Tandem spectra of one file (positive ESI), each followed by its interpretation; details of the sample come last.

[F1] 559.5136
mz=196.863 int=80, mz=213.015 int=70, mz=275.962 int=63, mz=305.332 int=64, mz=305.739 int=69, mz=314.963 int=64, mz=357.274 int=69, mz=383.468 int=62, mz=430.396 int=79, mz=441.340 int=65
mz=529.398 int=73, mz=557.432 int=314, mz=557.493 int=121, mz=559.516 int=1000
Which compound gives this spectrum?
Tentative composition C34H68N2NaO2+. Another ion of the same compound would help confirm this. Observed at 10.6 min.

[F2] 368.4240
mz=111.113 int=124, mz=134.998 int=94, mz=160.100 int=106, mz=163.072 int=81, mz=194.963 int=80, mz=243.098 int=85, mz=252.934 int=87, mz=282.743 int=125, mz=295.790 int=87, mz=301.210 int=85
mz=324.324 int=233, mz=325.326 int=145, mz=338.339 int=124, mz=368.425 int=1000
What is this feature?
Tentative composition C25H54N+. This scan alone may not settle the call. Observed at 9.3 min.

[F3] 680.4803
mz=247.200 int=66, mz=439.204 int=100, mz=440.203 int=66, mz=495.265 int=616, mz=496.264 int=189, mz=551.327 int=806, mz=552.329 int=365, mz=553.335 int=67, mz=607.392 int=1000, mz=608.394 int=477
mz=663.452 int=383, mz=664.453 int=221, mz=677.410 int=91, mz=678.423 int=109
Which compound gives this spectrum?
[M+NH4]+ of C42H63O4P; probably Tris(2,4-di-tert-butylphenyl)phosphate, CC(C)(C)c1ccc(OP(=O)(Oc2ccc(C(C)(C)C)cc2C(C)(C)C)Oc2ccc(C(C)(C)C)cc2C(C)(C)C)c(C(C)(C)C)c1 or a near isomer. Likely class: Organic phosphoric acids and derivatives. Estimated probability 0.83. Observed at 9.6 min.
Annotated peaks: 439.204 C26H32O4P+; 495.265 C30H40O4P+; 551.327 C34H48O4P+; 607.392 C38H56O4P+; 663.452 C42H64O4P+
Chance of each structure for C42H63O4P [M+NH4]+: Tris(2,4-di-tert-butylphenyl)phosphate, CC(C)(C)c1ccc(OP(=O)(Oc2ccc(C(C)(C)C)cc2C(C)(C)C)Oc2ccc(C(C)(C)C)cc2C(C)(C)C)c(C(C)(C)C)c1, p=0.42; not listed, p=0.58

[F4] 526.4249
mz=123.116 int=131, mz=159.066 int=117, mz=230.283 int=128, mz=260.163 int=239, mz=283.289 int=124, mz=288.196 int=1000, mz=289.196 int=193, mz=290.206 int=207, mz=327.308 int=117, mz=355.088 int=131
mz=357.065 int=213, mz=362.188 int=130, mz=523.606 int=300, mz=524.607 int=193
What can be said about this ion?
Tentative composition C34H56NO3+. Observed at 12.9 min.

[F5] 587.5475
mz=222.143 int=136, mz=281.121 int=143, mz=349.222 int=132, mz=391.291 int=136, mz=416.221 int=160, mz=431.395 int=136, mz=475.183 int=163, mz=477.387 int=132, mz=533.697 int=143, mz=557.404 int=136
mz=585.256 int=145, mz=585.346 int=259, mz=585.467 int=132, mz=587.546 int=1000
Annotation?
Tentative composition C36H72N2NaO2+. Another ion of the same compound would help confirm this. Much of the strong signal is not assigned to this ion. Observed at 10.6 min.

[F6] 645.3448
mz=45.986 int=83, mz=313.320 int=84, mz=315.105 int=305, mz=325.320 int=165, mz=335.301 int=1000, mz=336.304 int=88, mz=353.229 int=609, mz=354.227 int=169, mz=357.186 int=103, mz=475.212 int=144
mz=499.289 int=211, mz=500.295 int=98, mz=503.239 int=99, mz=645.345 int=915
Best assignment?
Tentative composition C30H54NaO13+. This scan alone may not settle the call. Estimated probability 0.80. Observed at 6.3 min.
Annotated peaks: 357.186 C16H30NaO7+; 645.345 C30H54NaO13+ (precursor)
Chance of each structure for C30H54O13 [M+Na]+: CCCCCCC(CC(=O)O)OC(=O)CC(CCCCCC)OC1OC(C)C(O)C(O)C1OC1OC(C)C(O)C(O)C1O, p=0.07; CCCCCCCC(CC(=O)O)OC(=O)CC(CCCCC)OC1OC(C)C(O)C(O)C1OC1OC(C)C(O)C(O)C1O, p=0.06; not listed, p=0.87

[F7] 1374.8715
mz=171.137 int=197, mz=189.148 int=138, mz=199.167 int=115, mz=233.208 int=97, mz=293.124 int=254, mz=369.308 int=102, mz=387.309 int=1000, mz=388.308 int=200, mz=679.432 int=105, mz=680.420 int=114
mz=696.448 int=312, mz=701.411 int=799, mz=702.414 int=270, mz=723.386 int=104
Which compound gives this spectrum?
Tentative composition C68H128NO26+. Another ion of the same compound would help confirm this. Much of the strong signal is not assigned to this ion. Observed at 7.7 min.

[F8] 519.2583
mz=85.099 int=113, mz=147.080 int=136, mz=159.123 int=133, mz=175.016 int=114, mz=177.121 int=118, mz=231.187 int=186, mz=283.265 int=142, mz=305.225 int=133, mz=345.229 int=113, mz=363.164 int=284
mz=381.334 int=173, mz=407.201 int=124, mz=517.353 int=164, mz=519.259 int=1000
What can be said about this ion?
By mass alone: 159.123 C6H15N4O+. Observed at 8.5 min.

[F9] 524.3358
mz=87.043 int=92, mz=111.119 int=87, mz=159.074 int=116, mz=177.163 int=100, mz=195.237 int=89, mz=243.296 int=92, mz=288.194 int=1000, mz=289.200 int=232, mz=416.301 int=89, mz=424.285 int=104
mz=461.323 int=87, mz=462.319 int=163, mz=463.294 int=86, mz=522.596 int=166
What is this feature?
By mass alone: 87.043 C4H7O2+. Observed at 8.7 min.

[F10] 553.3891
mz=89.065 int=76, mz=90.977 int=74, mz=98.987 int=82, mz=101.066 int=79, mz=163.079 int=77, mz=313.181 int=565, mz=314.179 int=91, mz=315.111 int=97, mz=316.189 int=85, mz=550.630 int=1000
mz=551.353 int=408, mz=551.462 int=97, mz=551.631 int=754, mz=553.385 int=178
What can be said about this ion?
Tentative composition C33H54NaO5+. This scan alone may not settle the call. Much of the strong signal is not assigned to this ion. Observed at 11.0 min.

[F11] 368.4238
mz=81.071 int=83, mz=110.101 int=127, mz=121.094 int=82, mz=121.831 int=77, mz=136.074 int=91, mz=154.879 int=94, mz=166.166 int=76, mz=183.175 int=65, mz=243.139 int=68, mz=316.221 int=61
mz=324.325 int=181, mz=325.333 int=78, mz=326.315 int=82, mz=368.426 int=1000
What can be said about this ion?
Tentative composition C25H54N+. This scan alone may not settle the call. Observed at 9.7 min.

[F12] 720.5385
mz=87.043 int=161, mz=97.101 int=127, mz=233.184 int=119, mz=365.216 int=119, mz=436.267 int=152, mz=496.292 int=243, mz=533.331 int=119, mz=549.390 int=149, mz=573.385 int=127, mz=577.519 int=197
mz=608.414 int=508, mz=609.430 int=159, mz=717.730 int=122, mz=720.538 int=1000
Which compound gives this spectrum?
By mass alone: 97.101 C7H13+, 87.043 C4H7O2+. Observed at 12.3 min.

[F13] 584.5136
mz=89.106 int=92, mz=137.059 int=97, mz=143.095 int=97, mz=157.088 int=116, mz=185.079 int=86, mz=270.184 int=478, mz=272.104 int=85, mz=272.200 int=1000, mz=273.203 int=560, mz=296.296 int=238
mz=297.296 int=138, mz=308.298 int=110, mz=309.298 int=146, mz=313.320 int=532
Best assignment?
By mass alone: 89.106 C4H13N2+. Observed at 6.3 min.

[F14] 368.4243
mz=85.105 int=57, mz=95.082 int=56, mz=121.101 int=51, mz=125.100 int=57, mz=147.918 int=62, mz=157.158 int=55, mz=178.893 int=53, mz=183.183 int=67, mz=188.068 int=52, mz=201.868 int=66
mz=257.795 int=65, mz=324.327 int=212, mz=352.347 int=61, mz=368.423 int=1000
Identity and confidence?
Tentative composition C25H54N+. This scan alone may not settle the call. Observed at 10.8 min.

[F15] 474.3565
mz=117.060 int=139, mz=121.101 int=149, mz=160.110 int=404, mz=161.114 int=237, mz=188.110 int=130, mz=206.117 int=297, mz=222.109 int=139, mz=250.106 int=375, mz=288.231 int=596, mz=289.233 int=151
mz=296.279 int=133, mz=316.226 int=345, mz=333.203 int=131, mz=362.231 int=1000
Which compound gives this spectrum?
Tentative composition C29H48NO4+. Estimated probability 0.85. Observed at 10.4 min.
Annotated peaks: 121.101 C9H13+; 160.110 C11H14N+; 206.117 C12H16NO2+; 250.106 C13H16NO4+; 288.231 C19H30NO+; 316.226 C20H30NO2+; 333.203 C20H29O4+; 362.231 C21H32NO4+

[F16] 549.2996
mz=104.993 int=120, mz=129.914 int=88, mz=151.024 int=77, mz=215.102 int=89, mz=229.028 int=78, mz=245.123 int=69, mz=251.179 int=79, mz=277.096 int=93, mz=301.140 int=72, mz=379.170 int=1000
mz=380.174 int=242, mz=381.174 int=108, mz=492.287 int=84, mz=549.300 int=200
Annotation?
Tentative formulas, best first: C29H45N2O6S+, score 0.11. Observed at 7.5 min.

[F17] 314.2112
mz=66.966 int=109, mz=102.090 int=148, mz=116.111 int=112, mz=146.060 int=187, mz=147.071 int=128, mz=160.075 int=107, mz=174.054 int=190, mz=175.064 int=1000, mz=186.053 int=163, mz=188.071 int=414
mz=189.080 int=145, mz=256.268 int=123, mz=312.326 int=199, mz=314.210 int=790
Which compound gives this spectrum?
Likely formula C20H27NO2 ([M+H]+, ion C20H28NO2+). Observed at 9.9 min.

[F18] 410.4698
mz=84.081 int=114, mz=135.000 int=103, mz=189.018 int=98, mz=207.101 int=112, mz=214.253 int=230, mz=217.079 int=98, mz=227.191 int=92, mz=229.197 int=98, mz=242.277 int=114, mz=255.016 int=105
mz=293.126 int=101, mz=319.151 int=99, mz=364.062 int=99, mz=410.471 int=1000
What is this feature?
Tentative composition C28H60N+. This scan alone may not settle the call. Observed at 10.8 min.

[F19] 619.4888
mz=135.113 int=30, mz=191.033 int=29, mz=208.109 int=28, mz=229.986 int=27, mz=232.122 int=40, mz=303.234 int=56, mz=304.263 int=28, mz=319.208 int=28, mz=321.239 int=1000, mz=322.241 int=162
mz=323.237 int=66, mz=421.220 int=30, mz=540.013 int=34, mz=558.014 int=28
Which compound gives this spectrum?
Tentative composition C36H68NaO6+. Estimated probability 0.82. Observed at 7.2 min.
Annotated peaks: 323.237 C23H31O+

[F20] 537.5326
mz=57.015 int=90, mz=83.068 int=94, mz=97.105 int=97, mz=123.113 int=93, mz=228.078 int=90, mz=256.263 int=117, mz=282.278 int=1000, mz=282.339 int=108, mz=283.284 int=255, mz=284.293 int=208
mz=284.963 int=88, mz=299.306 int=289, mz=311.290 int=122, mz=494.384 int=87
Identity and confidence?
Likely formula C34H68N2O2 ([M+H]+, ion C34H69N2O2+). This scan alone may not settle the call. Estimated probability 0.72. Observed at 10.6 min.
Annotated peaks: 256.263 C16H34NO+; 282.278 C18H36NO+; 284.293 C18H38NO+; 299.306 C18H39N2O+
Chance of each structure for C34H68N2O2 [M+H]+: N-[2-(hexadecanoylamino)ethyl]hexadecanamide, CCCCCCCCCCCCCCCC(=O)NCCNC(=O)CCCCCCCCCCCCCCC, p=0.15; not listed, p=0.85

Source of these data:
Species: Pseudomonas aeruginosa
Acquired on: maXis
Preparation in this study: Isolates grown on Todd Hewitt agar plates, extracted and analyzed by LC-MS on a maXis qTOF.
Study design: Clinical bacterial isolates from cystic fibrosis patients were grown on Todd Hewitt agar and profiled by LC-MS. Runs include isolates of several species plus blanks and mixed controls.
Medium: Todd Hewitt agar
Material: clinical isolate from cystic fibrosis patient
Data set: CF Strains Todd Hewitt Agar
